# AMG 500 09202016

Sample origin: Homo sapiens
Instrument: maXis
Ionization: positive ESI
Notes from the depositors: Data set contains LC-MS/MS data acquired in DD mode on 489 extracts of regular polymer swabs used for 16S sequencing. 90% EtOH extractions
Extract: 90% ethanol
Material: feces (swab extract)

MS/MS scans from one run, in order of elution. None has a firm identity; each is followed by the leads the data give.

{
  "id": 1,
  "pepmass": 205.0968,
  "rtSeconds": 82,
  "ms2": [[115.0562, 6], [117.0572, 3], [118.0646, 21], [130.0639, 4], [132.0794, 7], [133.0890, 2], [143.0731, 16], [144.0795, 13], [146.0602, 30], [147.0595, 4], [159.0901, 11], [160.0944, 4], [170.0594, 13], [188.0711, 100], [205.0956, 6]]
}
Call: [M+H]+ of C11H12N2O2, probably Tryptophan, NC(Cc1c[nH]c2ccccc12)C(=O)O.
Peak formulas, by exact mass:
118.0646: C8H8N+ (*c1c[nH]c2ccccc12)
130.0639: C9H8N+ indolylmethyl (quinolinium)
132.0794: C9H10N+ (*Cc1c[nH]c2ccccc12)
143.0731: C10H9N+•
144.0795: C10H10N+ loss of CH3NO2
146.0602: C9H8NO+ loss of C2H5NO
159.0901: C10H11N2+ tryptophan immonium
170.0594: C11H8NO+ loss of H2O + NH3
205.0956: C11H13N2O2+ precursor
Chance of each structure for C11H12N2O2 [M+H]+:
82% Tryptophan, NC(Cc1c[nH]c2ccccc12)C(=O)O
18% something else

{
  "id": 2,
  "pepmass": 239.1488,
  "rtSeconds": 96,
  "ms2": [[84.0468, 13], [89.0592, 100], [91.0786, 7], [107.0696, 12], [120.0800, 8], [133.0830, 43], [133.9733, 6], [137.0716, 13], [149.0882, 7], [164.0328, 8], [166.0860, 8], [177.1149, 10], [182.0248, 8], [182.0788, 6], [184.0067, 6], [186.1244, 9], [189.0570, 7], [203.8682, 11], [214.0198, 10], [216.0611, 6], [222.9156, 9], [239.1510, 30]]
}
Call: [M+H]+ of C10H22O6; best candidate, uncertain: pentaethylene glycol, OCCOCCOCCOCCOCCO.
Peak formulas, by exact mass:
89.0592: C4H9O2+
107.0696: C4H11O3+
Chance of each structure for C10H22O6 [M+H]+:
52% pentaethylene glycol, OCCOCCOCCOCCOCCO
48% something else

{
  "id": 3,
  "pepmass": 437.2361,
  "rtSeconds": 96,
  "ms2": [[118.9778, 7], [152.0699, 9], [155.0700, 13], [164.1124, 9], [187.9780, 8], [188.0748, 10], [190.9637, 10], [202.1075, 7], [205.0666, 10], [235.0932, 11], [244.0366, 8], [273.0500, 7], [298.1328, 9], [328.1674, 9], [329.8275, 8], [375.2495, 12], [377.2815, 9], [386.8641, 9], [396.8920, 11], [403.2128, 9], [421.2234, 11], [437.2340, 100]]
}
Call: Composition C18H38NaO10+; not identified further. Another ion of the same compound would help confirm this.

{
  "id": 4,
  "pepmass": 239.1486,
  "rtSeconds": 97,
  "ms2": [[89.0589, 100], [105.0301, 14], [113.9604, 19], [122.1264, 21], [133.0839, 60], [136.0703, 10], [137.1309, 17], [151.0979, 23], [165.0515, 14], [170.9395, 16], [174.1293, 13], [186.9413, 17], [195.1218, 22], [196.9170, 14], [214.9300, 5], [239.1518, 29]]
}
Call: [M+H]+ of C10H22O6; best candidate, uncertain: pentaethylene glycol, OCCOCCOCCOCCOCCO.

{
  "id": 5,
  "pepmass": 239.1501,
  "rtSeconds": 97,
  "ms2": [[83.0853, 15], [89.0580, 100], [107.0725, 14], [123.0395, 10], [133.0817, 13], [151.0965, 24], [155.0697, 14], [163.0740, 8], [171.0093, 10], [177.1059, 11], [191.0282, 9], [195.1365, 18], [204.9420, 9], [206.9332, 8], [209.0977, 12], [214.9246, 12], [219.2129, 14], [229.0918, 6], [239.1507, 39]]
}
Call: Tentative composition C11H19N4O2+.
Peak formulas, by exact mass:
83.0853: C6H11+
107.0725: C7H9N+•
151.0965: C7H11N4+ loss of C4H8O2
195.1365: C10H17N3O+•
239.1507: C11H19N4O2+ precursor

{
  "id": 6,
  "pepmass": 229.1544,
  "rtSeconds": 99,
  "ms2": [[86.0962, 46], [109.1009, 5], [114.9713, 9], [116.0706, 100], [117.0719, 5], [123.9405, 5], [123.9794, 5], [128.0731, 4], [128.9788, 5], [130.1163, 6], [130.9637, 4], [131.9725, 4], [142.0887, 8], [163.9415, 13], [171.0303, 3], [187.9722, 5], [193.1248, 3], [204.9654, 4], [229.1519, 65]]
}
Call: Ranked ion formulas (unconfirmed): C11H21N2O3+, score 0.25. By mass alone: 116.0706 C5H10NO2+, 86.0962 C5H12N+.

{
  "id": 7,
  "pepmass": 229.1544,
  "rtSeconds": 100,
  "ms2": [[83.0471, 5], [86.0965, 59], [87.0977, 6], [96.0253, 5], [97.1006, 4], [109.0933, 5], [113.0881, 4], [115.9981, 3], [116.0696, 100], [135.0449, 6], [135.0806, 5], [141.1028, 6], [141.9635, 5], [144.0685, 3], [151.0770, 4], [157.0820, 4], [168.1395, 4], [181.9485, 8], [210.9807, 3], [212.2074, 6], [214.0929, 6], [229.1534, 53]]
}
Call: Likely formula C11H20N2O3 ([M+H]+, ion C11H21N2O3+). Likely class: Carboxylic acids and derivatives. This scan alone may not settle the call.
Peak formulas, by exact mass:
86.0965: C5H12N+
97.1006: C7H13+
116.0696: C5H10NO2+
135.0806: C9H11O+ loss of C2H10N2O2
229.1534: C11H21N2O3+ precursor

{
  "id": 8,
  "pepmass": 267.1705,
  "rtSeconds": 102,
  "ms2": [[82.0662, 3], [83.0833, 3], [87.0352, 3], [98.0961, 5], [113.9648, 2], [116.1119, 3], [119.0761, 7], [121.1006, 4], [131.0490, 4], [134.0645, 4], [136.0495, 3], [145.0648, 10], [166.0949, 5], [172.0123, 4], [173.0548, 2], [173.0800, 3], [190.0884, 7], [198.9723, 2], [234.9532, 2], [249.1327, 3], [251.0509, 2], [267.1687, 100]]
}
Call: Tentative composition C14H23N2O3+.

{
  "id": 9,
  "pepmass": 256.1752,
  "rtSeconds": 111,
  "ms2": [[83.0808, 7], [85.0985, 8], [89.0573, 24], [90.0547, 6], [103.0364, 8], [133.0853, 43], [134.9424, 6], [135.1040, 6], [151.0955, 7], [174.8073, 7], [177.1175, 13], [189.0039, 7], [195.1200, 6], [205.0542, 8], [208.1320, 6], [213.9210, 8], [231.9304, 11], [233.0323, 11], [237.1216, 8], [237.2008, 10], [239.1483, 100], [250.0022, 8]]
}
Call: Tentative composition C10H26NO6+.
Peak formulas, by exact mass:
90.0547: C3H8NO2+
133.0853: C6H13O3+
151.0955: C6H15O4+
239.1483: C10H23O6+ loss of NH3
Chance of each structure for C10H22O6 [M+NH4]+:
22% pentaethylene glycol, OCCOCCOCCOCCOCCO
78% something else

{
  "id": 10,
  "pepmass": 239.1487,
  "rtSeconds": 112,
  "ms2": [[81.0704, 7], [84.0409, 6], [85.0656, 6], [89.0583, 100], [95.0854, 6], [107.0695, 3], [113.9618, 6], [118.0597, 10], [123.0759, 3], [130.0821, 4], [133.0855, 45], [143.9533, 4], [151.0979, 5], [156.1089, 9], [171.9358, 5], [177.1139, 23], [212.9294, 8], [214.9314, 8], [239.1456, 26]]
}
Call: [M+H]+ of C10H22O6; best candidate, uncertain: pentaethylene glycol, OCCOCCOCCOCCOCCO.

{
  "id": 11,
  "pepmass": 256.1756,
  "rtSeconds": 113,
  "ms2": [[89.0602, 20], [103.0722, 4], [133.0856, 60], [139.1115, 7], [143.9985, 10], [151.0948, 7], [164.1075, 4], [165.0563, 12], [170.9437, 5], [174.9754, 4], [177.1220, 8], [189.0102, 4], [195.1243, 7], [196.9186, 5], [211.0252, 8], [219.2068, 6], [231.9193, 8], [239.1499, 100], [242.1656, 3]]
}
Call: Composition C10H26NO6+; not identified further. Another ion of the same compound would help confirm this.

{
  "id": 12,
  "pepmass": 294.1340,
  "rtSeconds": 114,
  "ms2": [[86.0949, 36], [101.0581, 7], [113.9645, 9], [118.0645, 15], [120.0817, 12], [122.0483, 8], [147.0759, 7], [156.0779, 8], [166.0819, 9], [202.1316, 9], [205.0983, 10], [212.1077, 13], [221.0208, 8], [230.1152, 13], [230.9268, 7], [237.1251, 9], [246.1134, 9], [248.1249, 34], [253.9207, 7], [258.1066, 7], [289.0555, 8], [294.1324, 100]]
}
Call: Tentative composition C15H20NO5+. This scan alone may not settle the call.

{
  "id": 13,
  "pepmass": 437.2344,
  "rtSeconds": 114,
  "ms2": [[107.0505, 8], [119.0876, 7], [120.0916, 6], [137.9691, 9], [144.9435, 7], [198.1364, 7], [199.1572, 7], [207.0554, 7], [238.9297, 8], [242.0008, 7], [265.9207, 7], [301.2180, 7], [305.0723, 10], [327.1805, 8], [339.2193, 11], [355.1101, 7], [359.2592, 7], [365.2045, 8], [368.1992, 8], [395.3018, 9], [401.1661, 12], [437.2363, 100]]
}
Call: Tentative composition C18H38NaO10+. Another ion of the same compound would help confirm this.

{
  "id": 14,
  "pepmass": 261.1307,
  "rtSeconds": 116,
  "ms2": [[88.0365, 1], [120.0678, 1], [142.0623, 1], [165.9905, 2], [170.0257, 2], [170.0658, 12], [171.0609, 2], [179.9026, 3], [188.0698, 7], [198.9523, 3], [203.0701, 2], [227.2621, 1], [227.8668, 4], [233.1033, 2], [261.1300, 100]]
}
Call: Tentative composition C10H22NaO6+. Another ion of the same compound would help confirm this.

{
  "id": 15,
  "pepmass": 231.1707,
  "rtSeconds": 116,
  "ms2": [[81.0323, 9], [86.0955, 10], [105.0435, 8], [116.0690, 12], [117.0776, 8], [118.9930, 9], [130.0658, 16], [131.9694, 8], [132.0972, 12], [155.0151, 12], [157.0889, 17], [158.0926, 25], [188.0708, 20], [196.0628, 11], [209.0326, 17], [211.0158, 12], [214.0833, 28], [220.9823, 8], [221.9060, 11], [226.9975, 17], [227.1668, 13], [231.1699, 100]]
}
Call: Tentative composition C11H23N2O3+. This scan alone may not settle the call. Much of the strong signal is not assigned to this ion.

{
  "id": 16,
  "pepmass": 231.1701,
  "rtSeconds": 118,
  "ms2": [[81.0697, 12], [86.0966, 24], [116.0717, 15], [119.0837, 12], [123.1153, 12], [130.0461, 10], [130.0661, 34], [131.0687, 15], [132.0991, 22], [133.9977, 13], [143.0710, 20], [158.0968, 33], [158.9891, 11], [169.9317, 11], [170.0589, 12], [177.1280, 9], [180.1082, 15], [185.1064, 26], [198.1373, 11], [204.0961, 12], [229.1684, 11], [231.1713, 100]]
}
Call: By mass alone: 86.0966 C5H12N+, 81.0697 C6H9+.

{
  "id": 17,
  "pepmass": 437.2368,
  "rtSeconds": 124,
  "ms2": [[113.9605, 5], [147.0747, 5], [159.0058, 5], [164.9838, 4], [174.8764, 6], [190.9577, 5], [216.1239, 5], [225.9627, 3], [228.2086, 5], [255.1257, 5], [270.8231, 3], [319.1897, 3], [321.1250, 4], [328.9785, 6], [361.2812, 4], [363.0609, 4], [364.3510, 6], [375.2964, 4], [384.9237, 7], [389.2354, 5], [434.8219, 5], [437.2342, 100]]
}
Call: Tentative composition C18H38NaO10+. Another ion of the same compound would help confirm this.

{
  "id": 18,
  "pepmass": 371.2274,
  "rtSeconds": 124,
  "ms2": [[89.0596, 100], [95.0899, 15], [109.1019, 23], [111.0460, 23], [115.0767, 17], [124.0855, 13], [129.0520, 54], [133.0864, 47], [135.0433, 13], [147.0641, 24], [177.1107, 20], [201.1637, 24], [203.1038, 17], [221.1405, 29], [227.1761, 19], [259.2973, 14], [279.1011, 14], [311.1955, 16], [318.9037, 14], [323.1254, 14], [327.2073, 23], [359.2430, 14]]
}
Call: By mass alone: 89.0596 C4H9O2+.

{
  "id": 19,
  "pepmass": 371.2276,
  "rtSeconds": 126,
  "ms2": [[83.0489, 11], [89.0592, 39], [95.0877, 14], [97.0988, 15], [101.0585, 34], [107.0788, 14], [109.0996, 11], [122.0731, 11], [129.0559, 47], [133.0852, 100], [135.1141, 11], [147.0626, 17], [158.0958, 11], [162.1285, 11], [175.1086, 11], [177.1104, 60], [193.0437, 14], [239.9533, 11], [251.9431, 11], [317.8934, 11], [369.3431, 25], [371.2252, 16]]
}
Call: Tentative composition C16H35O9+.

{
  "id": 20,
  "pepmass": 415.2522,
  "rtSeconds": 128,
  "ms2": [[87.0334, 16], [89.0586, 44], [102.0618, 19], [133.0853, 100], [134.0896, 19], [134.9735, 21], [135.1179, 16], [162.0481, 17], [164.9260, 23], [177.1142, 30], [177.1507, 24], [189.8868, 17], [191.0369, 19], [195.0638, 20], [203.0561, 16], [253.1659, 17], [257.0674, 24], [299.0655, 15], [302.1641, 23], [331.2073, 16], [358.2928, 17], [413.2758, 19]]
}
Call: Composition C18H39O10+; not identified further. This scan alone may not settle the call. Much of the strong signal is not assigned to this ion.

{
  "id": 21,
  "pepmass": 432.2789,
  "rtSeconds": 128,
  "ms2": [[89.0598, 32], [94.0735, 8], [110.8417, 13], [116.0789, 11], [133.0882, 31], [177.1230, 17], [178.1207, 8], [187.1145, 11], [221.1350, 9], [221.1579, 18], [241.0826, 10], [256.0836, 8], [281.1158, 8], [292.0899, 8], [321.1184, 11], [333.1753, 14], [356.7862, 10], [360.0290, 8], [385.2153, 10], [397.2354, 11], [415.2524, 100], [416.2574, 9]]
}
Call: Tentative composition C18H42NO10+. This scan alone may not settle the call.
Peak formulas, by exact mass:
89.0598: C4H9O2+
133.0882: C9H11N+•
415.2524: C18H39O10+ loss of NH3

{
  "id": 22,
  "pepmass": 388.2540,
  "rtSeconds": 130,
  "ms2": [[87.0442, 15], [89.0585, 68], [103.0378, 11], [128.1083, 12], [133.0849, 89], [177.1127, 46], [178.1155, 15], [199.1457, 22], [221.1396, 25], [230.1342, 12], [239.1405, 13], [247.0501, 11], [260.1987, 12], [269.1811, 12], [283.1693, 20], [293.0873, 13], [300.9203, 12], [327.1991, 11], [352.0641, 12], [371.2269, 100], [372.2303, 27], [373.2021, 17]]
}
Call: [M+NH4]+ of C16H34O9, probably Octaethylene glycol, OCCOCCOCCOCCOCCOCCOCCOCCO.
